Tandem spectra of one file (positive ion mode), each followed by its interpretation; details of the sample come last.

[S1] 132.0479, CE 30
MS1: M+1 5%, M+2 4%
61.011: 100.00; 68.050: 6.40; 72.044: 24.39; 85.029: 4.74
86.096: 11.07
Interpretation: C5H10NOS+; most likely C5H9NOS as [M+H]+. No structure assigned. It comes off at 472 s.
Peaks: m/z 72.044 C3H6NO+ loss of C2H4S | m/z 68.050 C4H6N+ loss of CH4OS | m/z 61.011 C2H5S+ loss of C3H5NO
Chance of each structure for C5H9NOS [M+H]+: 13% N-(2-sulfanylethyl)prop-2-enamide, C=CC(=O)NCCS | 9% N-(methylsulfanylmethyl)prop-2-enamide, C=CC(=O)NCSC | 78% none of these

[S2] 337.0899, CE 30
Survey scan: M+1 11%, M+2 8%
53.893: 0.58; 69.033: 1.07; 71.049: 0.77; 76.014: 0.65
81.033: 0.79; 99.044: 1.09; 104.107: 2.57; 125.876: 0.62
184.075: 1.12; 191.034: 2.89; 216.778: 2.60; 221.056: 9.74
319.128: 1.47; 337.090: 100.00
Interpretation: Small ions: 104.107 C5H14NO+, 99.044 C5H7O2+, 81.033 C5H5O+, 71.049 C4H7O+, 69.033 C4H5O+. It comes off at 473 s.

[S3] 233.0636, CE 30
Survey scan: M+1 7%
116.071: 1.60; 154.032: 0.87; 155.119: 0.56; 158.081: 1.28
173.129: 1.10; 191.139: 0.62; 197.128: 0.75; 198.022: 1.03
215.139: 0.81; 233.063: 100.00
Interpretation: The ion is C7H14NaO7+. Another ion of the same compound would help confirm this. It comes off at 473 s.

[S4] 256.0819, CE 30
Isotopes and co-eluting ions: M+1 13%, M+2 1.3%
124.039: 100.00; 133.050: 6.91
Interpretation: Likely ribosylnicotinic acid, O=C([O-])c1ccc[n+](C2OC(CO)C(O)C2O)c1 (C11H14NO6, [M]+). Likely class: Organooxygen compounds. It comes off at 473 s.
Peaks: m/z 133.050 C5H9O4+ (*C1OC(CO)C(O)C1O) | m/z 124.039 C6H6NO2+ (*[n+]1cccc(C(=O)[O-])c1)
Chance of each structure for C11H13NO6 [M]+: 83% ribosylnicotinic acid, O=C([O-])c1ccc[n+](C2OC(CO)C(O)C2O)c1 | 17% none of these

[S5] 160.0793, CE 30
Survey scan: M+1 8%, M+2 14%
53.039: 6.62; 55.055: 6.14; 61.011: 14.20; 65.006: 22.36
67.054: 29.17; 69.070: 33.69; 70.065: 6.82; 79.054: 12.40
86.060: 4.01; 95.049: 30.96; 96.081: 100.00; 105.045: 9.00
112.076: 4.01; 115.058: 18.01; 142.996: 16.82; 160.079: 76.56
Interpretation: [M+H]+ of C7H13NOS; a weak lead is 6-methylsulfinylhexanenitrile, C[S+]([O-])CCCCCC#N or something close to it. It comes off at 473 s.
Peaks: m/z 160.079 C7H14NOS+ (precursor) | m/z 115.058 C6H11S+ loss of CH3NO | m/z 112.076 C6H10NO+ loss of CH4S | m/z 96.081 C6H10N+ loss of CH4OS | m/z 95.049 C6H7O+ loss of CH7NS | m/z 86.060 C4H8NO+ loss of C3H6S | m/z 79.054 C6H7+ loss of CH7NOS | m/z 70.065 C4H8N+ loss of C3H6OS | m/z 69.070 C5H9+ loss of C2H5NOS | m/z 67.054 C5H7+ loss of C2H7NOS | m/z 65.006 CH5OS+ loss of C6H9N | m/z 61.011 C2H5S+ loss of C5H9NO | m/z 55.055 C4H7+ | m/z 53.039 C4H5+
Chance of each structure for C7H13NOS [M+H]+: 32% 6-methylsulfinylhexanenitrile, C[S+]([O-])CCCCCC#N | 7% 6-(methylthio)hexanenitrile oxide, CSCCCCCC#[N+][O-] | 61% none of these

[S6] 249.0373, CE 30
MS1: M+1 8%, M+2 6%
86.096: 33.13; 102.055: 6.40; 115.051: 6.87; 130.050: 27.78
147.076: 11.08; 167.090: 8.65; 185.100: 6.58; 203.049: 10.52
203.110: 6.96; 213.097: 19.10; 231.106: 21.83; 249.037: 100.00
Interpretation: Small ions: 130.050 C5H8NO3+, 115.051 C4H7N2O2+, 102.055 C4H8NO2+. It comes off at 474 s.

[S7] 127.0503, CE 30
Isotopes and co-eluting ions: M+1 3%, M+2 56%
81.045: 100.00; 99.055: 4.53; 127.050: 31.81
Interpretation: Tentatively 4-imidazoleacetic acid, O=C(O)Cc1cnc[nH]1 (C5H6N2O2, [M+H]+). It comes off at 474 s.
Peaks: m/z 127.050 C5H7N2O2+ (precursor) | m/z 99.055 C4H7N2O+ loss of CO | m/z 81.045 C4H5N2+ loss of CH2O2
Chance of each structure for C5H6N2O2 [M+H]+: 56% 4-imidazoleacetic acid, O=C(O)Cc1cnc[nH]1 | 12% 4,5-dihydropyrimidine-4-carboxylic acid, O=C(O)C1CC=NC=N1 | 32% none of these

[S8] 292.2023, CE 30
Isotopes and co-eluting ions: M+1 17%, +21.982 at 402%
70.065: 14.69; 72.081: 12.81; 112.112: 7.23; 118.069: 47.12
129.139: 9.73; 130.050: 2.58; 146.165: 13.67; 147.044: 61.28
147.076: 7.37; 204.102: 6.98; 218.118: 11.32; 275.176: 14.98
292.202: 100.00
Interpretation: Tentatively p-Coumaroyl spermidine, NCCCNCCCCNC(=O)C=Cc1ccc(O)cc1 (C16H25N3O2, [M+H]+). It comes off at 475 s.
Peaks: m/z 292.202 C16H26N3O2+ (precursor) | m/z 275.176 C16H23N2O2+ loss of NH3 | m/z 218.118 C13H16NO2+ loss of C3H10N2 | m/z 204.102 C12H14NO2+ loss of C4H12N2 | m/z 147.044 C9H7O2+ | m/z 146.165 C7H20N3+ | m/z 129.139 C7H17N2+ | m/z 112.112 C7H14N+ | m/z 72.081 C4H10N+ | m/z 70.065 C4H8N+
Chance of each structure for C16H25N3O2 [M+H]+: 53% p-Coumaroyl spermidine, NCCCNCCCCNC(=O)C=Cc1ccc(O)cc1 | 4% NCCCCNCCCNC(=O)C=Cc1ccc(O)cc1 (in silico) | 43% none of these

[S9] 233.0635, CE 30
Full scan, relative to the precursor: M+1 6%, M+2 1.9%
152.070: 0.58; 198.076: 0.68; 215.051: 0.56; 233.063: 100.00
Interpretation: Tentative composition C7H14NaO7+. Another ion of the same compound would help confirm this. It comes off at 476 s.

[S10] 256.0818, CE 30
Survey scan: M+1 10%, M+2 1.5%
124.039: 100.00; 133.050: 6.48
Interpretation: Likely ribosylnicotinic acid, O=C([O-])c1ccc[n+](C2OC(CO)C(O)C2O)c1 (C11H14NO6, [M]+). It comes off at 477 s.
Peaks: m/z 133.050 C5H9O4+ (*C1OC(CO)C(O)C1O) | m/z 124.039 C6H6NO2+ (*[n+]1cccc(C(=O)[O-])c1)
Chance of each structure for C11H13NO6 [M]+: 83% ribosylnicotinic acid, O=C([O-])c1ccc[n+](C2OC(CO)C(O)C2O)c1 | 17% none of these

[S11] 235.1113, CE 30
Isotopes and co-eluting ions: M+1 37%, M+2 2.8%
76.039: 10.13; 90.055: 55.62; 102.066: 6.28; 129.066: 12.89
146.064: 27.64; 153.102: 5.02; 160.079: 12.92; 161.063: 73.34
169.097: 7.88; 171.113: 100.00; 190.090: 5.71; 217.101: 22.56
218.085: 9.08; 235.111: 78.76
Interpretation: Losses from the precursor: H2O to 217.101, C2H5NO2 to 160.079. Small ions: 171.113 C8H15N2O2+, 129.066 C5H9N2O2+, 90.055 C3H8NO2+, 76.039 C2H6NO2+. It comes off at 477 s.

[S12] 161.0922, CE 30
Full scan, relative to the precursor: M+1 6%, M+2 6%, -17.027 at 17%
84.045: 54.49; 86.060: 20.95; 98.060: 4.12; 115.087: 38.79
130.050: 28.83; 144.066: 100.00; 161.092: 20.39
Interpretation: Tentatively N5-methylglutamine, CNC(=O)CCC(N)C(=O)O (C6H12N2O3, [M+H]+). Likely class: Carboxylic acids and derivatives. It comes off at 478 s.
Peaks: m/z 161.092 C6H13N2O3+ (precursor) | m/z 144.066 C6H10NO3+ loss of NH3 | m/z 130.050 C5H8NO3+ loss of CH5N | m/z 115.087 C5H11N2O+ loss of CH2O2 | m/z 98.060 C5H8NO+ loss of CH5NO2 | m/z 86.060 C4H8NO+ loss of C2H5NO2 | m/z 84.045 C4H6NO+ loss of C2H7NO2
Chance of each structure for C6H12N2O3 [M+H]+: 69% N5-methylglutamine, CNC(=O)CCC(N)C(=O)O | 31% none of these

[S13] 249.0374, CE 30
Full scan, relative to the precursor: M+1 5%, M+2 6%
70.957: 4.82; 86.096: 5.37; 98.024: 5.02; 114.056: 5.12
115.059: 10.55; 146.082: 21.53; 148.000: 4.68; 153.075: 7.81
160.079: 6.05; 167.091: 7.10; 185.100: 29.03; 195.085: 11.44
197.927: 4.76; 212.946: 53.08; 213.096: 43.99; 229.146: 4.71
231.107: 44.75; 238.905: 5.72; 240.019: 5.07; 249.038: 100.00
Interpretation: Small ions: 98.024 C4H4NO2+. It comes off at 478 s.

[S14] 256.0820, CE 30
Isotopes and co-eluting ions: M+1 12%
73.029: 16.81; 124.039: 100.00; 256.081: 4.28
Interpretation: Likely ribosylnicotinic acid, O=C([O-])c1ccc[n+](C2OC(CO)C(O)C2O)c1 (C11H14NO6, [M]+). It comes off at 481 s.
Peaks: m/z 256.081 C11H14NO6+ (precursor) | m/z 124.039 C6H6NO2+ (*[n+]1cccc(C(=O)[O-])c1) | m/z 73.029 C3H5O2+
Chance of each structure for C11H13NO6 [M]+: 82% ribosylnicotinic acid, O=C([O-])c1ccc[n+](C2OC(CO)C(O)C2O)c1 | 18% none of these

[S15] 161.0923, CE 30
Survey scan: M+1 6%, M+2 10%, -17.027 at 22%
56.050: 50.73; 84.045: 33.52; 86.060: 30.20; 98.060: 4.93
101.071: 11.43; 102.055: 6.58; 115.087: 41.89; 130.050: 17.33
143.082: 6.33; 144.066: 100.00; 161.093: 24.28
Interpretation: Tentatively N5-methylglutamine, CNC(=O)CCC(N)C(=O)O (C6H12N2O3, [M+H]+). Likely class: Carboxylic acids and derivatives. It comes off at 481 s.
Peaks: m/z 161.093 C6H13N2O3+ (precursor) | m/z 144.066 C6H10NO3+ loss of NH3 | m/z 143.082 C6H11N2O2+ loss of H2O | m/z 130.050 C5H8NO3+ loss of CH5N | m/z 115.087 C5H11N2O+ loss of CH2O2 | m/z 102.055 C4H8NO2+ loss of C2H5NO | m/z 101.071 C4H9N2O+ loss of C2H4O2 | m/z 98.060 C5H8NO+ loss of CH5NO2 | m/z 86.060 C4H8NO+ loss of C2H5NO2 | m/z 84.045 C4H6NO+ loss of C2H7NO2 | m/z 56.050 C3H6N+
Chance of each structure for C6H12N2O3 [M+H]+: 66% N5-methylglutamine, CNC(=O)CCC(N)C(=O)O | 34% none of these

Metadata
Species: Arabidopsis thaliana
MS platform: Thermo Q Exactive HF hybrid Orbitrap
Sample: material: plant tissue; method: HILIC amide, positive mode
Data set: Arabidopsis Nit1 knockout metabolomics
